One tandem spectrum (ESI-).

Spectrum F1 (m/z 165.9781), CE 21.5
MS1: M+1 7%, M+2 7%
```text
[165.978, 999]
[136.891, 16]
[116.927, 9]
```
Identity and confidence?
Likely inorganic or metal-containing ion. This scan alone may not settle the call. Elutes at 204 s.

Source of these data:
Organism: Solanum lycopersicum
Mass spectrometer: Thermo Q Exactive Plus Orbitrap
Treatment: hypoxia (48 h waterlogging)
Strain: Moneymaker
Method: C30 reversed phase, negative mode
Extract: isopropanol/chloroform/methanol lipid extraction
Material: roots
Data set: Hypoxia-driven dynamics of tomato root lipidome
